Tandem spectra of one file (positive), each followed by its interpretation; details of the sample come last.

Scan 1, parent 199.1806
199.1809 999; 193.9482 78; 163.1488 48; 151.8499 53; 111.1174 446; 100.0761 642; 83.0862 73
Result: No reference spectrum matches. No formula scored well. Small ions: 111.1174 C8H15+, 83.0862 C6H11+. tR 3.9 min.

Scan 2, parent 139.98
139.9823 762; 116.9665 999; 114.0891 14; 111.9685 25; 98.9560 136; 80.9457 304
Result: Likely inorganic or metal-containing ion. Confidence 0.80. tR 3.9 min.

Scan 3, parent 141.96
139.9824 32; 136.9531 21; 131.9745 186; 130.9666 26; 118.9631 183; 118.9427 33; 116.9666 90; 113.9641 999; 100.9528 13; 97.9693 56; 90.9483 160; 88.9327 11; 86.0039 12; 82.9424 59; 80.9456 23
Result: Likely inorganic or metal-containing ion. Confidence 0.80. tR 3.9 min.

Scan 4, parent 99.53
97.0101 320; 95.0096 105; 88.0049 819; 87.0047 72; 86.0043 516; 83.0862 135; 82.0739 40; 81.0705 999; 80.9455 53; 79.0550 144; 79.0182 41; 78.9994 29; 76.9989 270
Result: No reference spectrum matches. No formula scored well. tR 3.9 min.

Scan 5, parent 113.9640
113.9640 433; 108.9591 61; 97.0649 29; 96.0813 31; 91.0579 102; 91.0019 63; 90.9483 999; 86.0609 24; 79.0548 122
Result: Likely iron adduct ion: FeC2H4NO+. This scan alone may not settle the call. Confidence 0.85. tR 3.9 min.

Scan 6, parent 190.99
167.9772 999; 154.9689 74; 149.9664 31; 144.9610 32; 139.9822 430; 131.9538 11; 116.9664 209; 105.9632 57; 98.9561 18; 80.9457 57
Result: Likely inorganic or metal-containing ion. Confidence 0.80. tR 3.9 min.

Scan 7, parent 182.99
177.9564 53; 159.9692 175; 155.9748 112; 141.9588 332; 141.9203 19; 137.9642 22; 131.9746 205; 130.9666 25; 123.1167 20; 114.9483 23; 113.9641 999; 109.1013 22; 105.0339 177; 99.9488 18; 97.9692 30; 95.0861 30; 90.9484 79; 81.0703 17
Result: Likely inorganic or metal-containing ion. Confidence 0.80. tR 3.9 min.

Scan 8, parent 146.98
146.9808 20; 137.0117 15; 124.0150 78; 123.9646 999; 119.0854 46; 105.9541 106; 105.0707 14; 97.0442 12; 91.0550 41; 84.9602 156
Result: Likely inorganic or metal-containing ion. This scan alone may not settle the call. Confidence 0.53. tR 3.9 min.

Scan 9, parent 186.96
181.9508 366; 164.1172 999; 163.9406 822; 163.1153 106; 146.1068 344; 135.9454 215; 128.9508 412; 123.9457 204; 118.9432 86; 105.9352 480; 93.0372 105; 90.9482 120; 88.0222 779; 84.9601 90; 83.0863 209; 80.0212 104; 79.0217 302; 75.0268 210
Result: Likely inorganic or metal-containing ion. This scan alone may not settle the call. Confidence 0.78. tR 3.9 min.

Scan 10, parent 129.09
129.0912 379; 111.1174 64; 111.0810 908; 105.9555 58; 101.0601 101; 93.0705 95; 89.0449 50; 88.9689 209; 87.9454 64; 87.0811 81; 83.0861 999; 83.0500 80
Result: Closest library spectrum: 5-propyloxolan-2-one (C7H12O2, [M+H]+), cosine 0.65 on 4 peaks; too weak to name it. No formula scored well. Small ions: 83.0861 C6H11+. tR 3.9 min.

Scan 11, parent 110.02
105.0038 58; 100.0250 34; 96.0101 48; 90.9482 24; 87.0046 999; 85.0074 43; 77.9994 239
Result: Likely magnesium adduct ion: MgC2H4N3O+. Confidence 0.92. tR 3.9 min.

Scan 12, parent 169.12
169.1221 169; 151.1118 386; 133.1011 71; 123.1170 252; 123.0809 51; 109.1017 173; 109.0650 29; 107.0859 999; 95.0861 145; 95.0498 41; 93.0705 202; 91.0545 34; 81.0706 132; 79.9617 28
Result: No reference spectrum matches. No formula scored well. Small ions: 95.0861 C7H11+, 93.0705 C7H9+. tR 3.9 min.

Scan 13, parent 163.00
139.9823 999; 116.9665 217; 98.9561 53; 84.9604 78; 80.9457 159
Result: Likely inorganic or metal-containing ion. Confidence 0.80. tR 3.9 min.

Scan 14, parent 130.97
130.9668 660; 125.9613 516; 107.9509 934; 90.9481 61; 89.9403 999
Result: Likely inorganic or metal-containing ion. Confidence 0.80. tR 3.9 min.

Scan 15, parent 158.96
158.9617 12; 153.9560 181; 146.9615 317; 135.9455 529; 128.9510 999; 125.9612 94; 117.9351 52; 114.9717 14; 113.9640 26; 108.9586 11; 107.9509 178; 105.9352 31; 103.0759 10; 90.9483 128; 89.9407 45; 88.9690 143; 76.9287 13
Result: Likely inorganic or metal-containing ion. Confidence 0.80. tR 3.9 min.

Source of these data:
Acquired on: Q Exactive
Dose: 100 nM
Run type: standard
Method: Q Exactive
Material: mixture of 137 standard compounds
Project: 137 Standarts QE No Background
